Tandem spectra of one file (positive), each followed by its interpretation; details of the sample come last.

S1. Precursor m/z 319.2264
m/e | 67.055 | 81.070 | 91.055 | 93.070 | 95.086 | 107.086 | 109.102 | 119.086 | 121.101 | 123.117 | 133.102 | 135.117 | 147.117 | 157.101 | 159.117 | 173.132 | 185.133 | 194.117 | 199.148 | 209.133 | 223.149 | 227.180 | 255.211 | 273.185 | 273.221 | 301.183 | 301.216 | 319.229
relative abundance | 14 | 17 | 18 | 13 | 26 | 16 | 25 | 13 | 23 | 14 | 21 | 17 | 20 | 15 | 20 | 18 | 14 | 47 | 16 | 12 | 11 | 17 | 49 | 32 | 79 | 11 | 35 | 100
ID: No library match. No confident formula. Neutral losses: H2O to 301.216, CH2O2 to 273.221, C2H6O to 273.185, CH2O2 + H2O to 255.211. Small ions: 159.117 C12H15+, 157.101 C12H13+, 147.117 C11H15+, 135.117 C10H15+, 133.102 C10H13+, 123.117 C9H15+, 121.101 C9H13+, 119.086 C9H11+, 109.102 C8H13+, 107.086 C8H11+, 95.086 C7H11+, 93.070 C7H9+, 91.055 C7H7+, 81.070 C6H9+. Commonly read as 91.055 (benzyl or tropylium), though other structures fit. It comes off at 268 s.

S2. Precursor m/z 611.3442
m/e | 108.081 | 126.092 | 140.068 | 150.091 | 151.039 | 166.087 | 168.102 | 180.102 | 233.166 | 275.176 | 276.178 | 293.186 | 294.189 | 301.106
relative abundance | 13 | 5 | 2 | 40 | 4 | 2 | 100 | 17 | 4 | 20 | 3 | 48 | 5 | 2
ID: Tentative composition C33H47N4O7+. Likely class: Tetrapyrroles and derivatives. It comes off at 270 s.
Peak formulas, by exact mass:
- m/z 108.081 C7H10N+
- m/z 126.092 C7H12NO+
- m/z 150.091 C9H12NO+
- m/z 168.102 C9H14NO2+
- m/z 180.102 C10H14NO2+
- m/z 275.176 C16H23N2O2+
- m/z 293.186 C16H25N2O3+

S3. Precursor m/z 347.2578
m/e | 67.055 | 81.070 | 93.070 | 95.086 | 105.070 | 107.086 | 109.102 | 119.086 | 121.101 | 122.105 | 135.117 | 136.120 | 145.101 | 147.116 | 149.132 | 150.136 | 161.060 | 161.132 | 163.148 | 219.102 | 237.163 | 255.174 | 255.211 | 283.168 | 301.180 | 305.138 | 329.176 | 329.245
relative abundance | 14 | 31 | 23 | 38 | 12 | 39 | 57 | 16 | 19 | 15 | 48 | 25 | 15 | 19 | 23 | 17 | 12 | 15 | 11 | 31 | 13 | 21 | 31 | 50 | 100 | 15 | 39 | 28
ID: The ion is C22H35O3+. It comes off at 271 s.
Peak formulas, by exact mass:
- m/z 67.055 C5H7+
- m/z 81.070 C6H9+
- m/z 93.070 C7H9+
- m/z 95.086 C7H11+
- m/z 105.070 C8H9+
- m/z 107.086 C8H11+
- m/z 109.102 C8H13+
- m/z 119.086 C9H11+
- m/z 121.101 C9H13+
- m/z 135.117 C10H15+
- m/z 145.101 C11H13+
- m/z 147.116 C11H15+
- m/z 149.132 C11H17+
- m/z 161.060 C10H9O2+
- m/z 161.132 C12H17+
- m/z 163.148 C12H19+
- m/z 219.102 C13H15O3+
- m/z 255.211 C19H27+ (loss of C3H8O3)

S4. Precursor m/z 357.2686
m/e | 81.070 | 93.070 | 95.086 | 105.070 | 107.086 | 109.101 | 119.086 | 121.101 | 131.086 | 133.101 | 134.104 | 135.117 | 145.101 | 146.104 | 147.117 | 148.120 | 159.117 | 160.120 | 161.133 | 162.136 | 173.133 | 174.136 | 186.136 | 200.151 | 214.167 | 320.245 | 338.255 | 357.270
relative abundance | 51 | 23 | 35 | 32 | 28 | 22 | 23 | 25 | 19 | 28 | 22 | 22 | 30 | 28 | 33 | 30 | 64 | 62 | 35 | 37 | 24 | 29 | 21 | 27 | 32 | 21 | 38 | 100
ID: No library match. No confident formula. Small ions: 174.136 C6H16N5O+, 147.117 C11H15+, 145.101 C11H13+, 135.117 C10H15+, 133.101 C10H13+, 131.086 C10H11+, 121.101 C9H13+, 119.086 C9H11+, 109.101 C8H13+, 107.086 C8H11+, 105.070 C8H9+, 95.086 C7H11+, 93.070 C7H9+, 81.070 C6H9+. It comes off at 271 s.

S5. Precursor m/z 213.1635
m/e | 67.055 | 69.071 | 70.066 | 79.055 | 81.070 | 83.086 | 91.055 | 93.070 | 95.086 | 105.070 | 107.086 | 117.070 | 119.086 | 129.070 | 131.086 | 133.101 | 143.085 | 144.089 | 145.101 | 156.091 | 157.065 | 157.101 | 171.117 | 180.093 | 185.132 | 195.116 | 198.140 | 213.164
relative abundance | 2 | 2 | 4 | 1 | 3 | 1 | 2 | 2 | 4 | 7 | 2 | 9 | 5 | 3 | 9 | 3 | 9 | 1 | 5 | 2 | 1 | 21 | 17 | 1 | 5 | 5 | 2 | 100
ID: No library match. No confident formula. Neutral losses: C2H4 to 185.132, C3H6 to 171.117, C4H8 to 157.101, C5H8 to 145.101. Small ions: 171.117 C13H15+, 157.101 C12H13+, 143.085 C11H11+, 133.101 C10H13+, 131.086 C10H11+, 129.070 C10H9+, 119.086 C9H11+, 117.070 C9H9+, 107.086 C8H11+, 105.070 C8H9+, 95.086 C7H11+, 93.070 C7H9+, 91.055 C7H7+, 83.086 C6H11+, 81.070 C6H9+, 79.055 C6H7+. It comes off at 271 s.

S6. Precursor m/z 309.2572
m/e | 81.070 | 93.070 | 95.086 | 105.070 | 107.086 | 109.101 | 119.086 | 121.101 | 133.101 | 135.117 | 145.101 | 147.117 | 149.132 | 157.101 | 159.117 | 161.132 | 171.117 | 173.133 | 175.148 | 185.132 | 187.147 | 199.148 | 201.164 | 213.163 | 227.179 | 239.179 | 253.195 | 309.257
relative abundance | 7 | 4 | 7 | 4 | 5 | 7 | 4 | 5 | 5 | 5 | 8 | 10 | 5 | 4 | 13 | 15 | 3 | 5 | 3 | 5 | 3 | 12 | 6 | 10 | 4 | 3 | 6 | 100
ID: Tentative composition C23H33+. This spectrum alone may not be enough to confirm it. It comes off at 272 s.
Peak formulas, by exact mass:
- m/z 81.070 C6H9+
- m/z 93.070 C7H9+
- m/z 95.086 C7H11+
- m/z 105.070 C8H9+
- m/z 107.086 C8H11+
- m/z 109.101 C8H13+
- m/z 119.086 C9H11+
- m/z 121.101 C9H13+
- m/z 133.101 C10H13+
- m/z 135.117 C10H15+
- m/z 145.101 C11H13+
- m/z 147.117 C11H15+
- m/z 149.132 C11H17+
- m/z 157.101 C12H13+
- m/z 159.117 C12H15+
- m/z 161.132 C12H17+
- m/z 171.117 C13H15+
- m/z 173.133 C13H17+
- m/z 175.148 C13H19+
- m/z 185.132 C14H17+
- m/z 187.147 C14H19+
- m/z 199.148 C15H19+
- m/z 201.164 C15H21+
- m/z 213.163 C16H21+ (loss of C7H12)
- m/z 227.179 C17H23+ (loss of C6H10)
- m/z 239.179 C18H23+ (loss of C5H10)
- m/z 253.195 C19H25+ (loss of C4H8)
- m/z 309.257 C23H33+ precursor

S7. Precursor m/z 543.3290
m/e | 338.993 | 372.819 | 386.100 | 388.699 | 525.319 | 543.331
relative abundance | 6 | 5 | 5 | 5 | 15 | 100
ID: Tentative composition C30H48NaO7+. It comes off at 272 s.

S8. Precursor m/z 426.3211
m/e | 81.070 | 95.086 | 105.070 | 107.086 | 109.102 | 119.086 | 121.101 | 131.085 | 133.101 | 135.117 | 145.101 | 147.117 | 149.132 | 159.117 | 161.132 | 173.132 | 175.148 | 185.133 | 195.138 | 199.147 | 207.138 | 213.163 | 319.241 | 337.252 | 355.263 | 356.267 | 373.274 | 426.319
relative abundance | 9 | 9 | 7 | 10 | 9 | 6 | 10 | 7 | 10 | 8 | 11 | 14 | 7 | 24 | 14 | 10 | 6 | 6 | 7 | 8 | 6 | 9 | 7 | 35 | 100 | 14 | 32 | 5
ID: [M+NH4]+ of C24H40O5, probably Muricholic acid, CC(CCC(=O)O)C1CCC2C3C(O)C(O)C4CC(O)CCC4(C)C3CCC12C. It comes off at 273 s.
Peak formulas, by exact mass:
- m/z 81.070 C6H9+
- m/z 95.086 C7H11+
- m/z 105.070 C8H9+
- m/z 107.086 C8H11+
- m/z 109.102 C8H13+
- m/z 119.086 C9H11+
- m/z 121.101 C9H13+
- m/z 131.085 C10H11+
- m/z 133.101 C10H13+
- m/z 135.117 C10H15+
- m/z 145.101 C11H13+
- m/z 147.117 C11H15+
- m/z 149.132 C11H17+
- m/z 159.117 C12H15+
- m/z 161.132 C12H17+
- m/z 173.132 C13H17+
- m/z 175.148 C13H19+
- m/z 185.133 C14H17+
- m/z 195.138 C12H19O2+
- m/z 199.147 C15H19+
- m/z 207.138 C13H19O2+
- m/z 213.163 C16H21+
- m/z 337.252 C24H33O+ (loss of H11NO4)
- m/z 355.263 C24H35O2+ (loss of H9NO3)
- m/z 373.274 C24H37O3+ (loss of 2 H2O + NH3)
- m/z 426.319 C24H44NO5+ precursor
Structure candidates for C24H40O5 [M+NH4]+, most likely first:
- Muricholic acid, CC(CCC(=O)O)C1CCC2C3C(O)C(O)C4CC(O)CCC4(C)C3CCC12C, p=0.73
- CC(CCC(=O)O)C1CCC2C3C(O)CC4CC(O)CCC4(C)C3C(O)CC12C, p=0.05
- something else, p=0.22

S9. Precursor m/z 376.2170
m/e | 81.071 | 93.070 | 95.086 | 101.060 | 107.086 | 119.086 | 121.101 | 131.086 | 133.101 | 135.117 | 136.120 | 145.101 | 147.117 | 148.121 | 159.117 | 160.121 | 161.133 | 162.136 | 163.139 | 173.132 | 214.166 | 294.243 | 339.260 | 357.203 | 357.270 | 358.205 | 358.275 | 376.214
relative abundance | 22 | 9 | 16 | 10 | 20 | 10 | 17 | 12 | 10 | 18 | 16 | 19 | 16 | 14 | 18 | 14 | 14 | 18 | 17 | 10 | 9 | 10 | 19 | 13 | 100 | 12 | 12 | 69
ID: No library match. No confident formula. Small ions: 159.117 C12H15+, 147.117 C11H15+, 145.101 C11H13+, 135.117 C10H15+, 133.101 C10H13+, 131.086 C10H11+, 121.101 C9H13+, 119.086 C9H11+, 107.086 C8H11+, 101.060 C5H9O2+, 95.086 C7H11+, 93.070 C7H9+, 81.071 C6H9+. It comes off at 274 s.

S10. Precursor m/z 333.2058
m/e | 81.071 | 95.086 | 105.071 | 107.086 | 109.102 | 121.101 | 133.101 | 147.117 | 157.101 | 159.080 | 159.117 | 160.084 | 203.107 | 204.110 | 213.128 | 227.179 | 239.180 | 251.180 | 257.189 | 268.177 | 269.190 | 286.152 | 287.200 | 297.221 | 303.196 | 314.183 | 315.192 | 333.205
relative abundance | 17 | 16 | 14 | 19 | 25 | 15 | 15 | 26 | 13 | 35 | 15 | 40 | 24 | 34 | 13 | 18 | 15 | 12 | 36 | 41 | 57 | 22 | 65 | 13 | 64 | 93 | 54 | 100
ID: C20H29O4+; most likely C20H28O4 as [M+H]+. No structure assigned. It comes off at 275 s.
Peak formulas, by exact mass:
- m/z 81.071 C6H9+
- m/z 95.086 C7H11+
- m/z 105.071 C8H9+
- m/z 107.086 C8H11+
- m/z 109.102 C8H13+
- m/z 121.101 C9H13+
- m/z 133.101 C10H13+
- m/z 147.117 C11H15+
- m/z 157.101 C12H13+
- m/z 159.080 C11H11O+
- m/z 159.117 C12H15+
- m/z 203.107 C13H15O2+
- m/z 213.128 C15H17O+
- m/z 227.179 C17H23+
- m/z 239.180 C18H23+ (loss of C2H6O4)
- m/z 251.180 C19H23+ (loss of CH6O4)
- m/z 257.189 C18H25O+ (loss of C2H4O3)
- m/z 269.190 C19H25O+ (loss of CH2O2 + H2O)
- m/z 287.200 C19H27O2+ (loss of CH2O2)
- m/z 303.196 C19H27O3+ (loss of CH2O)
- m/z 333.205 C20H29O4+ precursor

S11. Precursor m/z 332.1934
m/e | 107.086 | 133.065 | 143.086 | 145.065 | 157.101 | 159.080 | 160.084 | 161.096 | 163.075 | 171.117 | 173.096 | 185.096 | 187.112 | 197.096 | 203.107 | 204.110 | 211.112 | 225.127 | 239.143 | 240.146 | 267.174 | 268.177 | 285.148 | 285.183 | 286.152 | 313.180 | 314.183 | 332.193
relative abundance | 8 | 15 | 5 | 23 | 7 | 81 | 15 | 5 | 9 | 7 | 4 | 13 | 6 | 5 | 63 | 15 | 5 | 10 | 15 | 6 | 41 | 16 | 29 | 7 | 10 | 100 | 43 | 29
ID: Tentatively 15-Hydroxy-7-oxodehydroabietic acid, CC(C)(O)c1ccc2c(c1)C(=O)CC1C(C)(C(=O)O)CCCC21C or a related isomer (C20H26O4, [M+H]+). What was isolated is the M+1 isotope of that ion. It comes off at 276 s.

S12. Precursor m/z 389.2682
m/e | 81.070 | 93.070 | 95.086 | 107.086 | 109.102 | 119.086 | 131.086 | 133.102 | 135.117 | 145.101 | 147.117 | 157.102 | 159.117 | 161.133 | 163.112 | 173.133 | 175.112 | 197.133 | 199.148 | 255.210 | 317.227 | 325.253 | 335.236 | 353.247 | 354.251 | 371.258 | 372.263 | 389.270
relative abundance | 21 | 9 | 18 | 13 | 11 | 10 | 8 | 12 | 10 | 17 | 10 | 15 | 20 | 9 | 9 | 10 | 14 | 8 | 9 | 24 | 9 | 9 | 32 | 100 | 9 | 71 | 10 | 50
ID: The ion is C24H37O4+. It comes off at 276 s.
Peak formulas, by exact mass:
- m/z 81.070 C6H9+
- m/z 93.070 C7H9+
- m/z 95.086 C7H11+
- m/z 107.086 C8H11+
- m/z 109.102 C8H13+
- m/z 119.086 C9H11+
- m/z 131.086 C10H11+
- m/z 133.102 C10H13+
- m/z 135.117 C10H15+
- m/z 145.101 C11H13+
- m/z 147.117 C11H15+
- m/z 157.102 C12H13+
- m/z 159.117 C12H15+
- m/z 161.133 C12H17+
- m/z 163.112 C11H15O+
- m/z 173.133 C13H17+
- m/z 175.112 C12H15O+
- m/z 197.133 C15H17+
- m/z 199.148 C15H19+
- m/z 317.227 C24H29+ (loss of H8O4)
- m/z 325.253 C23H33O+ (loss of CH2O2 + H2O)
- m/z 371.258 C24H35O3+ (loss of H2O)
- m/z 389.270 C24H37O4+ precursor

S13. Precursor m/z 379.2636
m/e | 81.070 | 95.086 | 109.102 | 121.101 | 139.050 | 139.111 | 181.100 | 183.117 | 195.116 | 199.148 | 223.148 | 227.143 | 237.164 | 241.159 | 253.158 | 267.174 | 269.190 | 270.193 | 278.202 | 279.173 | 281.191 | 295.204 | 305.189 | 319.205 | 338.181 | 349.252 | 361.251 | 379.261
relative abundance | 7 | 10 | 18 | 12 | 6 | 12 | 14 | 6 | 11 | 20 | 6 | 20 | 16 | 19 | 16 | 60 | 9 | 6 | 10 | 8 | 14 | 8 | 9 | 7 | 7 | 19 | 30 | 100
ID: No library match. No confident formula. Small ions: 139.050 C6H7N2O2+, 121.101 C9H13+, 109.102 C8H13+, 95.086 C7H11+, 81.070 C6H9+. It comes off at 277 s.

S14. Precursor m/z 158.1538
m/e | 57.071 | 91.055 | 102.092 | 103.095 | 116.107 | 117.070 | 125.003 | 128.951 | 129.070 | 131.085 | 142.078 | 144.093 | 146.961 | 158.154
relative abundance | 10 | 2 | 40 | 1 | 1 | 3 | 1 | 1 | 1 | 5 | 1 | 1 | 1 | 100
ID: C9H20NO+; most likely C9H19NO as [M+H]+. No structure assigned. This scan alone may not settle the call. It comes off at 277 s.
Peak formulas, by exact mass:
- m/z 57.071 C4H9+
- m/z 102.092 C5H12NO+ (loss of C4H8)
- m/z 158.154 C9H20NO+ precursor

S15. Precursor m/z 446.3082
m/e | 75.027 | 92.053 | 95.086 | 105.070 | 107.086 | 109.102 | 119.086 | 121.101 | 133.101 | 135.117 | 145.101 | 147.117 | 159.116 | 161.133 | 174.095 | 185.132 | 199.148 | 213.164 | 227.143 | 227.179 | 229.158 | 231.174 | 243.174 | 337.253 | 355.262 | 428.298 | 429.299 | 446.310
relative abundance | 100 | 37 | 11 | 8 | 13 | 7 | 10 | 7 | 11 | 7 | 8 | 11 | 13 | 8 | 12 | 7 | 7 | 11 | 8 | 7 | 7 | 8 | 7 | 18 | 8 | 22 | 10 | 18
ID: Tentative composition C27H44NO2S+. It comes off at 277 s.
Peak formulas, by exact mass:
- m/z 75.027 C3H7S+
- m/z 92.053 C3H10NS+
- m/z 95.086 C7H11+
- m/z 105.070 C8H9+
- m/z 107.086 C8H11+
- m/z 109.102 C8H13+
- m/z 119.086 C9H11+
- m/z 121.101 C9H13+
- m/z 133.101 C10H13+
- m/z 135.117 C10H15+
- m/z 145.101 C11H13+
- m/z 147.117 C11H15+
- m/z 161.133 C12H17+
- m/z 174.095 C8H16NOS+
- m/z 185.132 C14H17+
- m/z 199.148 C15H19+
- m/z 213.164 C16H21+
- m/z 227.143 C16H19O+
- m/z 227.179 C17H23+
- m/z 229.158 C16H21O+
- m/z 231.174 C16H23O+
- m/z 243.174 C17H23O+
- m/z 337.253 C24H33O+
- m/z 428.298 C27H42NOS+ (loss of H2O)
- m/z 446.310 C27H44NO2S+ precursor
Structure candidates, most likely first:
- CSCCNC(=O)CCC(C)C1CCC2C3C(O)C(O)C4CC(O)CCC4(C)C3CCC12C as [M+H-2H2O]+, p=0.17
- CSCCNC(=O)CCC(C)C1CCC2C3C(O)CC4CC(=O)CCC4(C)C3CCC12C as [M+H-H2O]+ (in silico), p=0.06
- something else, p=0.77

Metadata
Species: Rattus norvegicus
Acquired on: Q Exactive
Preparation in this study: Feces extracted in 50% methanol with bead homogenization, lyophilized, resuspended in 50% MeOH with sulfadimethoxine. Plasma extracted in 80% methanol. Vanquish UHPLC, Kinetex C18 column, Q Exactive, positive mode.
Treatment: prebiotic diet (GOS and polydextrose)
Extract: methanol-water methanol-water (1:1)
Strain: Sprague Dawley
Material: feces
Latitude and longitude as deposited: 42.06 N, 87.67 W
Method: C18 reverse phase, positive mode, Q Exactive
Time: time point 2
Dataset: ONR Primary - Stool and Plasma
Keywords: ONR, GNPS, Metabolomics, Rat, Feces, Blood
